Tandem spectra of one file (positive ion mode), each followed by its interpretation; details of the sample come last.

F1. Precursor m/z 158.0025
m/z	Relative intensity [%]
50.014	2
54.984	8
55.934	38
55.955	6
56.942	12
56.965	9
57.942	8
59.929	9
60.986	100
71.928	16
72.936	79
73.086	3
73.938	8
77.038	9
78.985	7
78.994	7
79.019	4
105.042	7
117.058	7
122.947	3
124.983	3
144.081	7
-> Reads as inorganic or metal-containing ion. Confidence 0.80. Observed at 0.1 min.

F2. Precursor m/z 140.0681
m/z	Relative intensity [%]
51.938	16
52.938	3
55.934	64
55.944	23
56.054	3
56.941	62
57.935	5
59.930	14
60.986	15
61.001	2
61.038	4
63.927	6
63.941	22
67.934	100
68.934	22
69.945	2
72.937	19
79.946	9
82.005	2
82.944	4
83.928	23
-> Reads as inorganic or metal-containing ion. Confidence 0.80. Observed at 0.1 min.

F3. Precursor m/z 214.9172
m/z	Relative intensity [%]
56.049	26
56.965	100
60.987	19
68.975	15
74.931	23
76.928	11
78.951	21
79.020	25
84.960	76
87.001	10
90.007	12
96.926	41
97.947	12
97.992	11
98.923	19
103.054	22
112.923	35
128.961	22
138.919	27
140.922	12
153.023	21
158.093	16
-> No confident match or formula. Observed at 0.4 min.

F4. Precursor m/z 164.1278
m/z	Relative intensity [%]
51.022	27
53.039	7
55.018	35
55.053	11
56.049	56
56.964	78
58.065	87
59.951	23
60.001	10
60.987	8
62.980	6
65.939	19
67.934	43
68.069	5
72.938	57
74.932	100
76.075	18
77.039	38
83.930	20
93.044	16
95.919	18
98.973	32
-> Best ion formula, uncertain: C7H18NO3+. Much of the strong signal is not assigned to this ion. Observed at 0.4 min.

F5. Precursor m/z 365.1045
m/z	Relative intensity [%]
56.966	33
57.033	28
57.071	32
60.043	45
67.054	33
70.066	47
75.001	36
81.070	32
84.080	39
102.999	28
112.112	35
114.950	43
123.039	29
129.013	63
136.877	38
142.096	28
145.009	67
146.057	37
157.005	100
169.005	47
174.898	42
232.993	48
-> Fragments with one fitting formula: 112.112 C7H14N+, 84.080 C5H10N+, 81.070 C6H9+, 70.066 C4H8N+, 67.054 C5H7+, 57.033 C3H5O+. Often a marker: 84.080 (lysine or pipecolate immonium), 70.066 (proline immonium); isomers are possible. Observed at 0.4 min.

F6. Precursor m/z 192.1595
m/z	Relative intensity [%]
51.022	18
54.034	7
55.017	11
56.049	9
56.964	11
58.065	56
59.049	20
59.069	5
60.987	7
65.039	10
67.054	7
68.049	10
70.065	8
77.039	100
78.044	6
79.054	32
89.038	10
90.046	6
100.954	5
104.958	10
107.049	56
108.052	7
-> Best ion formula, uncertain: C9H22NO3+. Confidence 0.87. Observed at 0.5 min.
Fragment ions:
79.054 = C6H7+ (loss of C3H15NO3)
77.039 = C6H5+ (loss of C3H17NO3)
70.065 = C4H8N+ (loss of C5H14O3)
68.049 = C4H6N+ (loss of C5H16O3)
67.054 = C5H7+ (loss of C4H15NO3)
65.039 = C5H5+ (loss of C4H17NO3)
59.049 = C3H7O+ (loss of C6H15NO2)
58.065 = C3H8N+ (loss of C6H14O3)
56.049 = C3H6N+ (loss of C6H16O3)
55.017 = C3H3O+ (loss of C6H19NO2)
54.034 = C3H4N+ (loss of C6H18O3)
51.022 = C4H3+ (loss of C5H19NO3)
Chance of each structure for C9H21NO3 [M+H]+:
Triisopropanolamine, CC(O)CN(CC(C)O)CC(C)O, p=0.25
1-[bis(1-hydroxypropyl)amino]propan-1-ol, CCC(O)N(C(O)CC)C(O)CC, p=0.03
something else, p=0.72

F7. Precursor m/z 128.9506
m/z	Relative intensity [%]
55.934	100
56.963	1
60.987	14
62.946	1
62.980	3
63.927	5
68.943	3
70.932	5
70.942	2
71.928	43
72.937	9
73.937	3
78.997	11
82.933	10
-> Reads as inorganic or metal-containing ion. Confidence 0.80. Observed at 0.8 min.

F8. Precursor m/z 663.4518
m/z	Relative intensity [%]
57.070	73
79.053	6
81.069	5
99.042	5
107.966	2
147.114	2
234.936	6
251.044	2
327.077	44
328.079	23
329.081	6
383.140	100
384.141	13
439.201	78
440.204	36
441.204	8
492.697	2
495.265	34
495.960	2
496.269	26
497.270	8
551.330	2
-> [M+H]+ of C42H63O4P; probably Tris(2,4-di-tert-butylphenyl)phosphate, CC(C)(C)c1ccc(OP(=O)(Oc2ccc(C(C)(C)C)cc2C(C)(C)C)Oc2ccc(C(C)(C)C)cc2C(C)(C)C)c(C(C)(C)C)c1 or a near isomer. Confidence 0.75. Observed at 0.9 min.
Fragment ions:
495.265 = C30H40O4P+ (loss of C12H24)
439.201 = C26H32O4P+
383.140 = C22H24O4P+
327.077 = C18H16O4P+
79.053 = C6H7+
57.070 = C4H9+
Chance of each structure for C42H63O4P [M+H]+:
Tris(2,4-di-tert-butylphenyl)phosphate, CC(C)(C)c1ccc(OP(=O)(Oc2ccc(C(C)(C)C)cc2C(C)(C)C)Oc2ccc(C(C)(C)C)cc2C(C)(C)C)c(C(C)(C)C)c1, p=0.40
tris(3,5-ditert-butylphenyl) phosphate, CC(C)(C)c1cc(OP(=O)(Oc2cc(C(C)(C)C)cc(C(C)(C)C)c2)Oc2cc(C(C)(C)C)cc(C(C)(C)C)c2)cc(C(C)(C)C)c1, p=0.03
something else, p=0.57

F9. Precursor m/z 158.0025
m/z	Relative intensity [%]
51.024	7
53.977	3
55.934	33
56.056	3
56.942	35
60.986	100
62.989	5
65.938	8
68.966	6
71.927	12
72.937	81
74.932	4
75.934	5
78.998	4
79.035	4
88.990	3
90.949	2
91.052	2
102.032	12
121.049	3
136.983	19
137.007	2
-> Reads as inorganic or metal-containing ion. Confidence 0.80. Observed at 1.3 min.

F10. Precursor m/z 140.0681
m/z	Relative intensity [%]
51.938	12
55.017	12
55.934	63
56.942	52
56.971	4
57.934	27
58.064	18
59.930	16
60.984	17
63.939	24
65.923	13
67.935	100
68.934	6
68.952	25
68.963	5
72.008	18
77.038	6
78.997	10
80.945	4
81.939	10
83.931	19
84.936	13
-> Reads as inorganic or metal-containing ion. Confidence 0.80. Observed at 1.4 min.

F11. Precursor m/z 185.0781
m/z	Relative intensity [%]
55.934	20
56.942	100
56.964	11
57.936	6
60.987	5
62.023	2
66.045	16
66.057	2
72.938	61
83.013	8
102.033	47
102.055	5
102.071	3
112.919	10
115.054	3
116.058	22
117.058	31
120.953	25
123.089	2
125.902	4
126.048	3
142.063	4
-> Fragments with one fitting formula: 102.033 C7H4N+. Observed at 2.0 min.

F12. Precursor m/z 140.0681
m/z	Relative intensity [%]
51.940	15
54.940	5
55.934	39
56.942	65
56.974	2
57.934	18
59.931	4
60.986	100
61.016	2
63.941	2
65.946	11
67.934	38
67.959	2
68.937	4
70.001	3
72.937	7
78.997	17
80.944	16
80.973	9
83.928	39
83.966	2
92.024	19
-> Reads as inorganic or metal-containing ion. Confidence 0.80. Observed at 2.2 min.

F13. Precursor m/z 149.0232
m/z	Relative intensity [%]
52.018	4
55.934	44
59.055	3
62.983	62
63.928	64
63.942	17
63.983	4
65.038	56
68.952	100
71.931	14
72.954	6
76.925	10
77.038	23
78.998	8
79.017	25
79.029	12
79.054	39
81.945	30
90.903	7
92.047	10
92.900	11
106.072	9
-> Best ion formula, uncertain: C8H5O3+. Much of the strong signal is not assigned to this ion. Observed at 2.2 min.

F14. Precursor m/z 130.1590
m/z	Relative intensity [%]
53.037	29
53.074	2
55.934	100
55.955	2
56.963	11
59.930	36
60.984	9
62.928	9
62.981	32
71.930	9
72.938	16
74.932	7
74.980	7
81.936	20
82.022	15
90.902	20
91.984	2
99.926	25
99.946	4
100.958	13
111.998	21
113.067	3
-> Best ion formula, uncertain: C8H20N+. Much of the strong signal is not assigned to this ion. Observed at 2.4 min.

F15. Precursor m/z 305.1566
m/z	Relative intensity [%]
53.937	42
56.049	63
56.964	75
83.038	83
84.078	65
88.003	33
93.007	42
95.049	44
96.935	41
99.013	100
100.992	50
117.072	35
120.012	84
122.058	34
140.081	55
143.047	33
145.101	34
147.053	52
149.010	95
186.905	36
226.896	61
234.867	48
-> Fragments with one fitting formula: 145.101 C11H13+, 95.049 C6H7O+. Observed at 2.5 min.

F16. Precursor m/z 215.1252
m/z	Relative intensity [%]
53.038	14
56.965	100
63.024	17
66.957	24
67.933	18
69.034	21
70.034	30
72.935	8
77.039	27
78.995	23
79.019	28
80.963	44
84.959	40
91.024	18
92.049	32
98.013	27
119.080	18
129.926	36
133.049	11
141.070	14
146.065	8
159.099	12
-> Fragments with one fitting formula: 92.049 C6H6N+. Observed at 2.9 min.

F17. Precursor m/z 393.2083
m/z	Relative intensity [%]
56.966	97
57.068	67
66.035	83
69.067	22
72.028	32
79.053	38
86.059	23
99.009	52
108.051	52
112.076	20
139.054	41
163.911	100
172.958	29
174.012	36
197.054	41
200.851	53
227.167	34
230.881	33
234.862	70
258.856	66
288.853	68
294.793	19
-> Fragments with one fitting formula: 112.076 C6H10NO+, 86.059 C4H8NO+. Observed at 3.1 min.

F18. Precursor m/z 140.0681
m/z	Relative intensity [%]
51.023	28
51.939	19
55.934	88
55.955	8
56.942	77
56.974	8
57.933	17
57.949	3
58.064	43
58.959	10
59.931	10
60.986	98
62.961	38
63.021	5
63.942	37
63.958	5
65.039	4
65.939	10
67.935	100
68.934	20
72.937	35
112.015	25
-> Reads as inorganic or metal-containing ion. Confidence 0.80. Observed at 3.1 min.

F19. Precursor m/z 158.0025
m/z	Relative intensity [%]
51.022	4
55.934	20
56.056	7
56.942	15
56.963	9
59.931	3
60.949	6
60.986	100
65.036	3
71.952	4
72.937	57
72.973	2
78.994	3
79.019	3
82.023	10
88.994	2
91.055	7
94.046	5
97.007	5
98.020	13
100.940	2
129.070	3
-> Reads as inorganic or metal-containing ion. Confidence 0.80. Observed at 3.3 min.

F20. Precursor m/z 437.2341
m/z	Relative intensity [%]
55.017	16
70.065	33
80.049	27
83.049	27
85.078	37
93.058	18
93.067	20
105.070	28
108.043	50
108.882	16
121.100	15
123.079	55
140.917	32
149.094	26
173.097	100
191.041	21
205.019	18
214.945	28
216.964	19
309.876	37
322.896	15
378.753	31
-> Fragments with one fitting formula: 105.070 C8H9+, 83.049 C5H7O+, 80.049 C5H6N+, 70.065 C4H8N+, 55.017 C3H3O+. Often a marker: 70.065 (proline immonium); isomers are possible. Observed at 3.3 min.

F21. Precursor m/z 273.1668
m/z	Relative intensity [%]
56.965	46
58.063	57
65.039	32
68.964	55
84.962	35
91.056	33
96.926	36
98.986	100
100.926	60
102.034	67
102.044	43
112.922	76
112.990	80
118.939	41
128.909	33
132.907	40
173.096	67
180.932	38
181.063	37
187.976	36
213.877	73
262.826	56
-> Fragments with one fitting formula: 65.039 C5H5+. Observed at 3.9 min.

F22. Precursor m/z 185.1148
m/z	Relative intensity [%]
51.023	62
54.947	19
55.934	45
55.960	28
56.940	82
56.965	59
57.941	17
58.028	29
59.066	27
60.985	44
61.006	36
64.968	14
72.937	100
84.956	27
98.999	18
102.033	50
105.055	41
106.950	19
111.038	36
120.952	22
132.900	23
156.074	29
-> Unknown. Observed at 4.1 min.

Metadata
Listed for the study as a whole: bacterial community associated with wheatgrass, Agropyron cristatum
MS platform: Agilent iFunnel 6550 Q-ToF LC/MS System
Study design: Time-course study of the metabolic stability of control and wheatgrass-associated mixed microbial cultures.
Preparation in this study: Agilent Eclipse C18 column (1.8 um, 2.1x50 mm), water/acetonitrile gradient with 0.1% formic acid, 2-98% in 18 min, 0.4 mL/min; Agilent 6550 Q-ToF, positive mode MS/MS.
Material: mixed microbial culture
Study: Metabolic output from Wheatgrass Mixed Microbial Culture
